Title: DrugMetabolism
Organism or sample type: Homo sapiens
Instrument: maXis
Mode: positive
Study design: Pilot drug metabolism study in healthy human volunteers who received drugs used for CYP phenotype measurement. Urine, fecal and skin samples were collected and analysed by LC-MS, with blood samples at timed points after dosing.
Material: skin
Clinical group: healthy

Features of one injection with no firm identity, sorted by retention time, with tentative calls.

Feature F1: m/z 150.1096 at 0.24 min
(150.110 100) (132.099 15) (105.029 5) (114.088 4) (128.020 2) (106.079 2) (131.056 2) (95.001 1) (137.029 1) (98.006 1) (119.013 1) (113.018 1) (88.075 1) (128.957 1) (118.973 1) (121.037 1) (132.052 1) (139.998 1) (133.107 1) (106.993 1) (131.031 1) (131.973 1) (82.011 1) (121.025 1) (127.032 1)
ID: Neutral losses: H2O to 132.099, 2 H2O to 114.088. No confident formula. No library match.

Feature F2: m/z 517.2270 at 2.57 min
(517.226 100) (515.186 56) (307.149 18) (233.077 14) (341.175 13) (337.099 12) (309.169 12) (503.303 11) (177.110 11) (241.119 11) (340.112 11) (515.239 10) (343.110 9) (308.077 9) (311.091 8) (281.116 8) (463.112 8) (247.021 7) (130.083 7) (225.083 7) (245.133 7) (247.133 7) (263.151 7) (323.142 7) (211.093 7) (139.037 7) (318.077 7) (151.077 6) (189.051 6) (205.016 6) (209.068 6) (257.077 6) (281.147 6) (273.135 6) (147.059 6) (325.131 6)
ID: Best ion formula, uncertain: C22H38NaO12+. This ion alone may not settle the call. Estimated probability 0.77.
Peaks:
  177.110 C8H17O4+
  189.051 C9H10NaO3+
  205.016 C3H9O10+
  211.093 C9H16NaO4+
  233.077 C11H14NaO4+
  247.133 C15H19O3+
  273.135 C13H21O6+
  307.149 C15H24NaO5+
  311.091 C9H20NaO10+
  323.142 C15H24NaO6+
  341.175 C21H25O4+
  517.226 precursor

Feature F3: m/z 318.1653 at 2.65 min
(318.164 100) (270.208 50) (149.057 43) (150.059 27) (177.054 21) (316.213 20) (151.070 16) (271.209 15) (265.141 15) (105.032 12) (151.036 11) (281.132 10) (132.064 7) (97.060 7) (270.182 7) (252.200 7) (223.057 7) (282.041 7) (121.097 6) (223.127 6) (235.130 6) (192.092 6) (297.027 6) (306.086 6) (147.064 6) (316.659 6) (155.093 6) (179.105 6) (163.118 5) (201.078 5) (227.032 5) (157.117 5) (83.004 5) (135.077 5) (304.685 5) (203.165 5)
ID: Low-mass fragments fit 132.064 C5H10NO3+. No confident formula. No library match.

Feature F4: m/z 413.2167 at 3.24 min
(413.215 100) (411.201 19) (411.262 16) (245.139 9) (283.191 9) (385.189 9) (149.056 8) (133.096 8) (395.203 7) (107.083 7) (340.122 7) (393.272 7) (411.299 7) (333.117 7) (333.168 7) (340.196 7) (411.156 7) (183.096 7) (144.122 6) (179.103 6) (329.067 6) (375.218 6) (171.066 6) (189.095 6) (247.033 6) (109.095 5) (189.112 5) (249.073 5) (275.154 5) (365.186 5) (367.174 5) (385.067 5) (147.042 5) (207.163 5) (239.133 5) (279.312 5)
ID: Best ion formula, uncertain: C19H34NaO8+. This ion alone may not settle the call.

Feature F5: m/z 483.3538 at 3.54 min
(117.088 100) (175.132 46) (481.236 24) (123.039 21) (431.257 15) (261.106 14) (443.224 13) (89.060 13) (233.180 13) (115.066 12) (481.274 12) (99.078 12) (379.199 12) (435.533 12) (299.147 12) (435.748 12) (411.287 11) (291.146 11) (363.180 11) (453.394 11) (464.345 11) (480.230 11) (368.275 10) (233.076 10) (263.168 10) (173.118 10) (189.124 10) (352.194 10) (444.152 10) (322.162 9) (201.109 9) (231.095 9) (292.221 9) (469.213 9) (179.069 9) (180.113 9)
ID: Best ion formula, uncertain: C24H51O9+. Some main peaks are unassigned, so the spectrum may be mixed.

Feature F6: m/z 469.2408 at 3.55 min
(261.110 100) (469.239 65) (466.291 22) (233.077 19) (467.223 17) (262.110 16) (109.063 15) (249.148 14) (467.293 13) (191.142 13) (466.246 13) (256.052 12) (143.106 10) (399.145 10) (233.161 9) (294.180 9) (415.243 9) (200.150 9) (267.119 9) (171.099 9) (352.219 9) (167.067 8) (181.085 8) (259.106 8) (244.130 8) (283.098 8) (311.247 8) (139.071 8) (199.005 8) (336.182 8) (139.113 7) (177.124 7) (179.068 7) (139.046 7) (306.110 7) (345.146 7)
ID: Best ion formula, uncertain: C24H37O9+. May be an in-source fragment. Estimated probability 0.71.
Peaks:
  109.063 C7H9O+
  143.106 C8H15O2+
  171.099 C9H15O3+
  179.068 C10H11O3+
  181.085 C10H13O3+
  191.142 C13H19O+
  249.148 C15H21O3+
  261.110 C15H17O4+
  267.119 C14H19O5+
  469.239 precursor

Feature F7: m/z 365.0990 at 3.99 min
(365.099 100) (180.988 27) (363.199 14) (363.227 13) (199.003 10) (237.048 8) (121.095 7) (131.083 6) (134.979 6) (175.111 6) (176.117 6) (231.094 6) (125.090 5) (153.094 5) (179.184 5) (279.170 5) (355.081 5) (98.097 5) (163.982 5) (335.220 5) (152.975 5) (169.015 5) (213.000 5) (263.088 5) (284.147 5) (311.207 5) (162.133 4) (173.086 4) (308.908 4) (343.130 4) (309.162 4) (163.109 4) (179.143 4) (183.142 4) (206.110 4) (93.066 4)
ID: Low-mass fragments fit 121.095 C4H13N2O2+, 98.097 C6H12N+. No confident formula. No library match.

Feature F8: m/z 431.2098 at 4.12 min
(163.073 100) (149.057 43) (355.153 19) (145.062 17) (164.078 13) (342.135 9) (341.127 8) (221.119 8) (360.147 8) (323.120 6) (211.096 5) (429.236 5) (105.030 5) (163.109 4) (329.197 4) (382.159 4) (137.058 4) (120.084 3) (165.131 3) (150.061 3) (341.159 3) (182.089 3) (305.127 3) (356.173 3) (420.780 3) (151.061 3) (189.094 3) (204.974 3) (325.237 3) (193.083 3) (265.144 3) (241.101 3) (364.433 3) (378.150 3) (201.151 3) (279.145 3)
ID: Best ion formula, uncertain: C24H31O7+. A better scan would help confirm this. Estimated probability 0.74.
Peaks:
  163.073 C10H11O2+
  211.096 C11H15O4+
  355.153 C21H23O5+ (C3H8O2 lost)

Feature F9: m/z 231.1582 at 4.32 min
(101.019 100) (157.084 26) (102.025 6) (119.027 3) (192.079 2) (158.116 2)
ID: Composition C12H23O4+; not identified further. A better scan would help confirm this. Some main peaks are unassigned, so the spectrum may be mixed.

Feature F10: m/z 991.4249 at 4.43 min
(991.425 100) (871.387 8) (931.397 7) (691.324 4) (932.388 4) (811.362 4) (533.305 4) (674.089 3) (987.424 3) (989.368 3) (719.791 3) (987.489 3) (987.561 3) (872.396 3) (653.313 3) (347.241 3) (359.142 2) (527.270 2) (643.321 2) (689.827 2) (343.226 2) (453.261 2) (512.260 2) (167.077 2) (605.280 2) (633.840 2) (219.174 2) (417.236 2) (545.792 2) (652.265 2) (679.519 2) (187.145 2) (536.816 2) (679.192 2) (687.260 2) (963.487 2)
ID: Neutral losses: C2H4O2 to 931.397, C6H12O6 to 811.362. No confident formula. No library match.

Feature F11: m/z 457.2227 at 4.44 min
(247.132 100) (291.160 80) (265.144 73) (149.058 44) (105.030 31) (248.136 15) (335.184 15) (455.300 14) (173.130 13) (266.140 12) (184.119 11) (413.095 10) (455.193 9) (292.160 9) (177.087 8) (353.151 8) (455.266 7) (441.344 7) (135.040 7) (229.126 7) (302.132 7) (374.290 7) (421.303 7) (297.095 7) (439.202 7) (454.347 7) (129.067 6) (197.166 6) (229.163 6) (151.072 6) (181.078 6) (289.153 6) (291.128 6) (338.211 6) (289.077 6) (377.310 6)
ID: Best ion formula, uncertain: C26H33O7+. Estimated probability 0.53.
Peaks:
  149.058 C9H9O2+
  247.132 C15H19O3+
  265.144 C15H21O4+
  291.160 C17H23O4+
  297.095 C14H17O7+
  335.184 C19H27O5+
  353.151 C25H21O2+

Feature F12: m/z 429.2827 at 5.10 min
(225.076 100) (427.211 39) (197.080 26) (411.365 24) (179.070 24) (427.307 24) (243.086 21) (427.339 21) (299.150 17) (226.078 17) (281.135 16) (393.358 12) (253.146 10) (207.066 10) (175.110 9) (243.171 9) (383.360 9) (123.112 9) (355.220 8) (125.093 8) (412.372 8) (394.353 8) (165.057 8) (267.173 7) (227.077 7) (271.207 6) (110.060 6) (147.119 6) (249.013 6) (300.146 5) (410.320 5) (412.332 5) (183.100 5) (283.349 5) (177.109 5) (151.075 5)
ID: Ion C23H41O7+, likely [M+H]+ of C23H40O7; structure open. A better scan would help confirm this. Estimated probability 0.80.
Peaks:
  151.075 C9H11O2+
  175.110 C12H15O+
  179.070 C10H11O3+
  183.100 C10H15O3+
  197.080 C10H13O4+
  207.066 C11H11O4+
  225.076 C11H13O5+
  243.086 C11H15O6+
  299.150 C15H23O6+

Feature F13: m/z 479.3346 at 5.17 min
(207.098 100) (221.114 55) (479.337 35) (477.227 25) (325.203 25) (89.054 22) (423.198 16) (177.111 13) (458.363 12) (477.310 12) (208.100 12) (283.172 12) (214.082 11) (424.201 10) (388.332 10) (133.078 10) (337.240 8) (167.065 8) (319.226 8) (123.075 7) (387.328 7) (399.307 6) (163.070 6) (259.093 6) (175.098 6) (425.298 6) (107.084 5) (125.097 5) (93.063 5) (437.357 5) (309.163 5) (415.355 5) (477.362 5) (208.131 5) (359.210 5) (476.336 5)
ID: Ion C26H48NaO6+, likely [M+Na]+ of C26H48O6; structure open. A better scan would help confirm this. Estimated probability 0.76.
Peaks:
  125.097 C8H13O+
  207.098 C10H16NaO3+
  309.163 C15H26NaO5+
  319.226 C18H32NaO3+
  325.203 C18H29O5+
  387.328 C26H43O2+ (H5NaO4 lost)
  479.337 precursor

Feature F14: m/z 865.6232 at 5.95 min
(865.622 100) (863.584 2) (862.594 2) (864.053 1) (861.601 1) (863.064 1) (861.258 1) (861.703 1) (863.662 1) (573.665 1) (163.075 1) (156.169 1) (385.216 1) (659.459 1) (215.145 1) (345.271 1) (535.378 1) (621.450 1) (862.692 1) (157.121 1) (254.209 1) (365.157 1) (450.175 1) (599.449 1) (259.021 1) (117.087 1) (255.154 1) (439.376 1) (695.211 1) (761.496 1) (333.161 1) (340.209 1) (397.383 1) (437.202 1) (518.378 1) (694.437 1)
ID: Best ion formula, uncertain: C44H90NaO14+. This ion alone may not settle the call.

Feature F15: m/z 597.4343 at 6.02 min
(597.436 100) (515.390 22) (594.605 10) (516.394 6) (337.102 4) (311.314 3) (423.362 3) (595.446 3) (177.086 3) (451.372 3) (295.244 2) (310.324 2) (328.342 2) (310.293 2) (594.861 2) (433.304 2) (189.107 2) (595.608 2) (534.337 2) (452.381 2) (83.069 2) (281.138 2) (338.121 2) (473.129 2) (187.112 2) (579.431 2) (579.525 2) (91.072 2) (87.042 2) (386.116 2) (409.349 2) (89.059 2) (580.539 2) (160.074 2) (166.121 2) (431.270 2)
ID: Neutral losses: C6H10O4 to 451.372. Low-mass fragments fit 89.059 C4H9O2+. No confident formula. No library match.

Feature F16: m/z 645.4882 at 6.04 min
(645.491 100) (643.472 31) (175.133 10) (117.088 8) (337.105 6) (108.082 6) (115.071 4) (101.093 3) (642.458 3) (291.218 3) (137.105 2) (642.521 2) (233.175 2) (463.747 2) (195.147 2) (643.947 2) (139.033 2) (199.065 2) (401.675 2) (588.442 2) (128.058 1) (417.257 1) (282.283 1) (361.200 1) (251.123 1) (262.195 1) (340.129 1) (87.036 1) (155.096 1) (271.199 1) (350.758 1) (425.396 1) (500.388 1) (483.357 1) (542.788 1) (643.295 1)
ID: Best ion formula, uncertain: C34H70NaO9+. This ion alone may not settle the call.
